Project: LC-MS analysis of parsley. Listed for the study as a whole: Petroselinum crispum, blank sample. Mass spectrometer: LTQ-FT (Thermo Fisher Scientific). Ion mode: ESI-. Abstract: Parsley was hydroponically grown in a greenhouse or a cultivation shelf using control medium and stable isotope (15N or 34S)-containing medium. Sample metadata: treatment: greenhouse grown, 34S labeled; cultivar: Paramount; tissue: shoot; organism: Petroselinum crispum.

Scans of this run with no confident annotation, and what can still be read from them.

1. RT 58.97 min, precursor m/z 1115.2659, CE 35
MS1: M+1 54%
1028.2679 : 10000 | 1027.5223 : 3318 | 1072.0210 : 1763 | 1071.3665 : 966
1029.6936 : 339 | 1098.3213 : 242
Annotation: Tentative composition C54H51O26-. Another ion of the same compound would help confirm this.

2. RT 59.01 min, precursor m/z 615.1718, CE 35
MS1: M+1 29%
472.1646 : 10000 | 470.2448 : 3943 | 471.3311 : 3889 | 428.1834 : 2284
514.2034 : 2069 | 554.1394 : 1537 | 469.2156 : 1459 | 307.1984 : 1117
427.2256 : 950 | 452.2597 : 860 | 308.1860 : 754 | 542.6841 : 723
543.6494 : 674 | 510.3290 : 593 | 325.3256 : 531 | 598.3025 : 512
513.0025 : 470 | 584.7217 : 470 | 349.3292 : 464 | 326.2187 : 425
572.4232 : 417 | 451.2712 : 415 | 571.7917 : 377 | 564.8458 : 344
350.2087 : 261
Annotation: Ion formula C30H31O14-; adduct and structure open. A better scan would help confirm this. Some main peaks are unassigned, so the spectrum may be mixed.

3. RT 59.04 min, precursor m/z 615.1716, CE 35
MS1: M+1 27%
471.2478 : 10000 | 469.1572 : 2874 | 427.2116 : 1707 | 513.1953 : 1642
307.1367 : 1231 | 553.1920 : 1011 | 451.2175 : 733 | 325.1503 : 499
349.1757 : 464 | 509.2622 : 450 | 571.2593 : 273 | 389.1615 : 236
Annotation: Ion formula C30H31O14-; adduct and structure open. A better scan would help confirm this. Some main peaks are unassigned, so the spectrum may be mixed.

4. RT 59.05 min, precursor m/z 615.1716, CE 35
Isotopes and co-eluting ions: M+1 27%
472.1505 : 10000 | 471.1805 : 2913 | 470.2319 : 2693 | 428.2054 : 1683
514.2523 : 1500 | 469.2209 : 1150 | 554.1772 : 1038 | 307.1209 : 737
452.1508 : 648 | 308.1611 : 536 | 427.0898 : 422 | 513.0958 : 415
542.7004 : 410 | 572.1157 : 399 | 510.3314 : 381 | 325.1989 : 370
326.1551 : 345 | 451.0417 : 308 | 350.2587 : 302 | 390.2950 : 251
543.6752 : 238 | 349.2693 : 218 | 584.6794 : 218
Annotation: Ion formula C30H31O14-; adduct and structure open. A better scan would help confirm this.

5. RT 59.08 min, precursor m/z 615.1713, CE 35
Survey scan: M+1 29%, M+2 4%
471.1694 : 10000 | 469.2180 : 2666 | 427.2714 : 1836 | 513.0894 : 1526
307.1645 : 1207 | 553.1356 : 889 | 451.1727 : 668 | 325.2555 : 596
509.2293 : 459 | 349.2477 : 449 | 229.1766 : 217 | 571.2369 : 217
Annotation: Ion formula C30H31O14-; adduct and structure open. A better scan would help confirm this.

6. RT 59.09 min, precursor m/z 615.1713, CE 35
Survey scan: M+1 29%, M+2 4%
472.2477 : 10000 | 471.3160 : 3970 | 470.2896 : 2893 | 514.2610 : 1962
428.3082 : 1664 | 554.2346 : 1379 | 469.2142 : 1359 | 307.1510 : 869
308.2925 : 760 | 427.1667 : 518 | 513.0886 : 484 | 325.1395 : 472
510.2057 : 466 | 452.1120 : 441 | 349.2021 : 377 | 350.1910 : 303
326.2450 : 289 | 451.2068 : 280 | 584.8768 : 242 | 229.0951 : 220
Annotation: Ion formula C30H31O14-; adduct and structure open. A better scan would help confirm this. Some main peaks are unassigned, so the spectrum may be mixed.

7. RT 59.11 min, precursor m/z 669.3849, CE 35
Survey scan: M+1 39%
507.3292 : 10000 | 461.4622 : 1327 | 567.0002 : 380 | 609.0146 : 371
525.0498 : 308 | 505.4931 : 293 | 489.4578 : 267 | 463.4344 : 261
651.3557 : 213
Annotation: Tentative composition C35H57O12-.

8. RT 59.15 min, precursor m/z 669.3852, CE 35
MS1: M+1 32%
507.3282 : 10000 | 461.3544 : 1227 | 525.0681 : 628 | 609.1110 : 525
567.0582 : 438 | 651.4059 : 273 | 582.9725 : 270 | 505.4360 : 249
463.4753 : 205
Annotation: Tentative composition C35H57O12-.

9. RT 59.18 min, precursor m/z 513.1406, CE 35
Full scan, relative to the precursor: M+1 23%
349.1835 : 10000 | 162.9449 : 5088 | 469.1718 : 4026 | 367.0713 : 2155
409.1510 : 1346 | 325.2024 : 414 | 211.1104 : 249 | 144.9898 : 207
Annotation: Ion formula C26H25O11-; adduct and structure open. A better scan would help confirm this.

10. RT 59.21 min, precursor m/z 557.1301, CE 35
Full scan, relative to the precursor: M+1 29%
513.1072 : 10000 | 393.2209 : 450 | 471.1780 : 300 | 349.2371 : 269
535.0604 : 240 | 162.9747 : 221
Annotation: Tentative composition C27H25O13-. A better scan would help confirm this.

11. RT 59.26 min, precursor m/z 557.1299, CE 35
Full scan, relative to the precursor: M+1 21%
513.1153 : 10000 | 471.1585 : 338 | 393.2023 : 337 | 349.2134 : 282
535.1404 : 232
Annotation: Tentative composition C27H25O13-. A better scan would help confirm this. Some main peaks are unassigned, so the spectrum may be mixed.

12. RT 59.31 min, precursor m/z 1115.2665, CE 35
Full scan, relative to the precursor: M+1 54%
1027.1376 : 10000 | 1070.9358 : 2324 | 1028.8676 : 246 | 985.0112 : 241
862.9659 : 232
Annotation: Tentative composition C54H51O26-. Another ion of the same compound would help confirm this. Some main peaks are unassigned, so the spectrum may be mixed.

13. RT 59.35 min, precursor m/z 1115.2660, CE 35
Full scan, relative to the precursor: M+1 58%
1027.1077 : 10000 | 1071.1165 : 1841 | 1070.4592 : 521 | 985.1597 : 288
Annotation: Tentative composition C54H51O26-. Another ion of the same compound would help confirm this. Some main peaks are unassigned, so the spectrum may be mixed.

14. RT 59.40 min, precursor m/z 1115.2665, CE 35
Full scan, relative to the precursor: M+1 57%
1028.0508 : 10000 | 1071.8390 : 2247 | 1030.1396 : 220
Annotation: Tentative composition C54H51O26-. Another ion of the same compound would help confirm this. Some main peaks are unassigned, so the spectrum may be mixed.

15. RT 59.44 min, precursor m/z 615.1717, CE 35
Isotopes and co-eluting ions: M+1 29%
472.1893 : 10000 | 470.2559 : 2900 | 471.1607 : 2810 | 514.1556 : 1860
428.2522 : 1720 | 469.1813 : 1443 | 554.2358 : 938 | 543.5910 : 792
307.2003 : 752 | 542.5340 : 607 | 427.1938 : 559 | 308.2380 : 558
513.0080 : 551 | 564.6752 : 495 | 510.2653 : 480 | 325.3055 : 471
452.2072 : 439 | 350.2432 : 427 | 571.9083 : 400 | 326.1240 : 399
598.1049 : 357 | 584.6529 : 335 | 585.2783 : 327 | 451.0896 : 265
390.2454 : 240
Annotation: Ion formula C30H31O14-; adduct and structure open. A better scan would help confirm this. Some main peaks are unassigned, so the spectrum may be mixed.

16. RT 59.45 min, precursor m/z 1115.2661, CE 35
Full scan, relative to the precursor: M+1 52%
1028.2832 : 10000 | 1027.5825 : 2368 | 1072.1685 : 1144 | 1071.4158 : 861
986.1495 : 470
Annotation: Tentative composition C54H51O26-. Another ion of the same compound would help confirm this. Some main peaks are unassigned, so the spectrum may be mixed.

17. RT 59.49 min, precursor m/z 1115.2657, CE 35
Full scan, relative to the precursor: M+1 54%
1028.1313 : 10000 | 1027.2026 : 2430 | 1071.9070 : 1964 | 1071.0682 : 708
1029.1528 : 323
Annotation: Tentative composition C54H51O26-. Another ion of the same compound would help confirm this. Some main peaks are unassigned, so the spectrum may be mixed.

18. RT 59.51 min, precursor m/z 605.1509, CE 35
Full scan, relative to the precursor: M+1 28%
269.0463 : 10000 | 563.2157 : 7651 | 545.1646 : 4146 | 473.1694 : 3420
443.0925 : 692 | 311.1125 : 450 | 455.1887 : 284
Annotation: Tentative composition C28H29O15-. Estimated probability 0.65.
Ranked candidates for C28H30O15 [M-H]-: 6''-Acetylapiin, CC(=O)OCC1OC(Oc2cc(O)c3c(=O)cc(-c4ccc(O)cc4)oc3c2)C(OC2OCC(O)(CO)C2O)C(O)C1O 0.08; CC(=O)OCC1OC(Oc2cc3c(c(O)c2C)C(=O)c2ccc(O)cc2C3=O)C(OC2OCC(O)C(O)C2O)C(O)C1O 0.04; CC(=O)OC1C(Oc2cc(O)c3c(=O)cc(-c4ccc(O)cc4)oc3c2)OC(COC2OCC(O)(CO)C2O)C(O)C1O 0.04; not listed 0.84
Assigned peaks: 269.0463 C15H9O5-; 311.1125 C15H19O7-

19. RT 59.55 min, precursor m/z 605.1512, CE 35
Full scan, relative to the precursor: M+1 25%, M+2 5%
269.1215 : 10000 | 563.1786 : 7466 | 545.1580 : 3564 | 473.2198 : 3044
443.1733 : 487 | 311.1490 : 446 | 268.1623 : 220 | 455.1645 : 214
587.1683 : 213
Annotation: Tentative composition C28H29O15-. A better scan would help confirm this. Some main peaks are unassigned, so the spectrum may be mixed.
